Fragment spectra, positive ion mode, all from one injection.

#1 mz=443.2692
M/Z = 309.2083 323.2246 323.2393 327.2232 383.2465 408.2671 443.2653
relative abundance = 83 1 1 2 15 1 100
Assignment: Ranked ion formulas (unconfirmed): C21H39N4O4S+ 0.12. Precursor loses C2H4O2 to 383.2465. Elutes at 3.2 min.

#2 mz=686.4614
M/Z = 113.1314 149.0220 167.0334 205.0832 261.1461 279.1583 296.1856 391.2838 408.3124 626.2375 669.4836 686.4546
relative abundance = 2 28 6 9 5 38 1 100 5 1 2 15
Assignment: Best ion formula, uncertain: C40H64NO8+. Another ion of the same compound would help confirm this. Estimated probability 0.64. Elutes at 3.2 min.
Peak formulas, by exact mass: m/z 686.4546 C40H64NO8+ precursor | m/z 408.3124 C24H42NO4+ | m/z 391.2838 C24H39O4+ | m/z 279.1583 C16H23O4+ | m/z 261.1461 C16H21O3+ | m/z 167.0334 C8H7O4+ | m/z 149.0220 C8H5O3+

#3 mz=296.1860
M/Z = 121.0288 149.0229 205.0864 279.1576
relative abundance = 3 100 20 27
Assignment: [M+NH4]+ of C16H22O4; probably Dibutyl phthalate, CCCCOC(=O)c1ccccc1C(=O)OCCCC or a near isomer. Likely class: Benzene and substituted derivatives. A better scan would help confirm this. Estimated probability 0.84. Elutes at 3.2 min.
Peak formulas, by exact mass: m/z 279.1576 C16H23O4+ | m/z 149.0229 C8H5O3+
Possible structures for C16H22O4 [M+NH4]+ (probability): Dibutyl phthalate, CCCCOC(=O)c1ccccc1C(=O)OCCCC: 84% | Diisobutyl phthalate, CC(C)COC(=O)c1ccccc1C(=O)OCC(C)C: 3% | other: 13%

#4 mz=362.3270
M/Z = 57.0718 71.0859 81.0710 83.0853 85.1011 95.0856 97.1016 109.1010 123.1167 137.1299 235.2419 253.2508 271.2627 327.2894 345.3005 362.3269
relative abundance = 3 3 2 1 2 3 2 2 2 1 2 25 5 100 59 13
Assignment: Probably MG 17:0, C20H40O4, as [M+NH4]+. Estimated probability 0.83. Elutes at 3.3 min.
Peak formulas, by exact mass: m/z 362.3269 C20H44NO4+ precursor | m/z 345.3005 C20H41O4+ | m/z 327.2894 C20H39O3+ | m/z 271.2627 C17H35O2+ | m/z 253.2508 C17H33O+

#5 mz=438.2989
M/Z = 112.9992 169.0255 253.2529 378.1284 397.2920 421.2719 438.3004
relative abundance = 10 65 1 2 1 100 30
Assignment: Ranked ion formulas (unconfirmed): C21H45NO6P+ 0.54. Under C21H45NO6P+: assigned ions: 421.2719 C21H42O6P+, 169.0255 C4H10O5P+, 112.9992 CH6O4P+. Precursor loses NH3 to 421.2719. Elutes at 3.3 min.

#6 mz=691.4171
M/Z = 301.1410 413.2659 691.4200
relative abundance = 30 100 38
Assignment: Best ion formula, uncertain: C40H60NaO8+. A better scan would help confirm this. Estimated probability 0.89. Elutes at 3.3 min.

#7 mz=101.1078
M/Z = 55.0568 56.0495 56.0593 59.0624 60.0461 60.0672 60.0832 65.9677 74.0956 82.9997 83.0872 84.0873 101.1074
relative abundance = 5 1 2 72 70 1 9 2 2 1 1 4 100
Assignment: C5H13N2+; most likely C5H12N2 as [M+H]+. No structure assigned. Some main peaks are unassigned, so the spectrum may be mixed. Elutes at 3.4 min.

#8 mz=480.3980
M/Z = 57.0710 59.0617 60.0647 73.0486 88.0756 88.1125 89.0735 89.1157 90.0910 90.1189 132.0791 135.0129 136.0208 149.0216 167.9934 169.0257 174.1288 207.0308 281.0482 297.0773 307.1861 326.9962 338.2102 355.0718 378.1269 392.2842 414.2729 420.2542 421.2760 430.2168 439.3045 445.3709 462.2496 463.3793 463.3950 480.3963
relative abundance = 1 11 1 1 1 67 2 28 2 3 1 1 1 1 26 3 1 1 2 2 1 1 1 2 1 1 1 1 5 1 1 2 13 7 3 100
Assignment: Fragments with one fitting formula: 88.1125 C5H14N+, 59.0617 C2H7N2+. Elutes at 3.4 min.

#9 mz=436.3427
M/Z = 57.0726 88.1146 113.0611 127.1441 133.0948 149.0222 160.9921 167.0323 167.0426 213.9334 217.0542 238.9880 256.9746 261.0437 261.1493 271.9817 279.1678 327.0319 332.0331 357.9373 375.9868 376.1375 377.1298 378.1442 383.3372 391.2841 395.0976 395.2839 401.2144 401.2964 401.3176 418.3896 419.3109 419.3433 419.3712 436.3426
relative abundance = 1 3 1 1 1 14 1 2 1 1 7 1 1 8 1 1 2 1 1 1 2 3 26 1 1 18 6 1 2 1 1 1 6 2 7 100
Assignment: The ion is C26H46NO4+. A better scan would help confirm this. Elutes at 3.5 min.

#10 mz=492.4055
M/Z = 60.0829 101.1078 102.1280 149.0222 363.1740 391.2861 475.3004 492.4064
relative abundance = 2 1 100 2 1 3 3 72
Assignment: Best ion formula, uncertain: C30H54NO4+. Estimated probability 0.81. Elutes at 3.6 min.

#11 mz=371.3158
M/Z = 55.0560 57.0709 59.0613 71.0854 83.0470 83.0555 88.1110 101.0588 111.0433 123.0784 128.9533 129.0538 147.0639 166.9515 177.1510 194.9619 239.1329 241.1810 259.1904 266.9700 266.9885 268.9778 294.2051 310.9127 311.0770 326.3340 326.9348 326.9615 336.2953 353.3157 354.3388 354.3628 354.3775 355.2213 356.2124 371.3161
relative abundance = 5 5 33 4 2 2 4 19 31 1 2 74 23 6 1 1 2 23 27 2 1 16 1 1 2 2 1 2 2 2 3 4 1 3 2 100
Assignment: Tentatively Di(2-ethylhexyl) adipate, CCCCC(CC)COC(=O)CCCCC(=O)OCC(CC)CCCC (C22H42O4, [M+H]+). Likely class: Fatty Acyls. Estimated probability 0.56. Elutes at 3.6 min.
Peak formulas, by exact mass: m/z 371.3161 C22H43O4+ precursor | m/z 259.1904 C14H27O4+ | m/z 241.1810 C14H25O3+ | m/z 147.0639 C6H11O4+ | m/z 129.0538 C6H9O3+ | m/z 111.0433 C6H7O2+ | m/z 101.0588 C5H9O2+ | m/z 71.0854 C5H11+ | m/z 57.0709 C4H9+
Possible structures for C22H42O4 [M+H]+ (probability): Di(2-ethylhexyl) adipate, CCCCC(CC)COC(=O)CCCCC(=O)OCC(CC)CCCC: 56% | Dioctyl adipate, CCCCCCCCOC(=O)CCCCC(=O)OCCCCCCCC: 12% | bis(6-methylheptyl) hexanedioate, CC(C)CCCCCOC(=O)CCCCC(=O)OCCCCCC(C)C: 4% | other: 28%

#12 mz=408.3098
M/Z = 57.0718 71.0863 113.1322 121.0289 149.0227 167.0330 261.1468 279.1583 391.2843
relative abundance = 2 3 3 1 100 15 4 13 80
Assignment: C24H42NO4+; most likely C24H38O4 as [M+NH4]+. No structure assigned. Likely class: Benzene and substituted derivatives. Estimated probability 0.87. Elutes at 3.6 min.
Peak formulas, by exact mass: m/z 391.2843 C24H39O4+ | m/z 279.1583 C16H23O4+ | m/z 167.0330 C8H7O4+ | m/z 149.0227 C8H5O3+
Possible structures for C24H38O4 [M+NH4]+ (probability): Bis(2-ethylhexyl) terephthalate, CCCCC(CC)COC(=O)c1ccc(C(=O)OCC(CC)CCCC)cc1: 30% | bis(2-ethylhexyl) benzene-1,3-dicarboxylate, CCCCC(CC)COC(=O)c1cccc(C(=O)OCC(CC)CCCC)c1: 9% | dioctyl benzene-1,4-dicarboxylate, CCCCCCCCOC(=O)c1ccc(C(=O)OCCCCCCCC)cc1: 6% | bis(6-methylheptyl) benzene-1,3-dicarboxylate, CC(C)CCCCCOC(=O)c1cccc(C(=O)OCCCCCC(C)C)c1: 4% | dioctyl benzene-1,3-dicarboxylate, CCCCCCCCOC(=O)c1cccc(C(=O)OCCCCCCCC)c1: 4% | other: 47%

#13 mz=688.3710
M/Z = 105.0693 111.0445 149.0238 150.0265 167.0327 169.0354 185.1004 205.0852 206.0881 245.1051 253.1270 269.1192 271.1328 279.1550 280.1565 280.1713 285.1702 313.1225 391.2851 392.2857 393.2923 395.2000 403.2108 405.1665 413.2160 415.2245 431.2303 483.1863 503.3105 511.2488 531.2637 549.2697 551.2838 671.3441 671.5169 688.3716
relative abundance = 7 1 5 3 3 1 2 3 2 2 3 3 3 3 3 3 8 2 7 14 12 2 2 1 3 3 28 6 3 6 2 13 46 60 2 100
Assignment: Precursor loses NH3 to 671.3441. Elutes at 3.6 min.

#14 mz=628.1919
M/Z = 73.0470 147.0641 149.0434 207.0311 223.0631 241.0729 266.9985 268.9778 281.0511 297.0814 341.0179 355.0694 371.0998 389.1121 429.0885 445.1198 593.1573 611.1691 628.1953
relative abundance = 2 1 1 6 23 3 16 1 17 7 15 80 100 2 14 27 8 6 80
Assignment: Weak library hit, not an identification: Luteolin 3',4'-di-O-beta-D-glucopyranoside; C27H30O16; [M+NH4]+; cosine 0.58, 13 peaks. Elutes at 3.8 min.

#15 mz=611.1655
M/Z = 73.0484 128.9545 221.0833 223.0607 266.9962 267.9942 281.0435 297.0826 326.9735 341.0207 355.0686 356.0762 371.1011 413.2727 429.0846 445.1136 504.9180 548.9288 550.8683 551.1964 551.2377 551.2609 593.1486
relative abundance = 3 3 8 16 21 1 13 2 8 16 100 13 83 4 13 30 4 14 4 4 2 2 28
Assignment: Likely siloxane background ion. Estimated probability 0.95. Elutes at 3.9 min.

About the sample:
Study design: Plasma from patients in an intensive weight management clinic was profiled by untargeted metabolomics. Patients differed in glycemic status (normoglycemic, pre-diabetic, diabetic) and in the presence of neuropathy. The design supports comparing these groups.
Sample: method: reversed-phase LC-MS QTOF positive mode; material: lipid standards; run type: standard
Dataset: Metabolomics Workbench ST000744 - GNPS - Metabolomics of intensive weight management clinic (IWMC) weight loss
Keywords: Metabolomics Workbench, ST000744, MS analysis
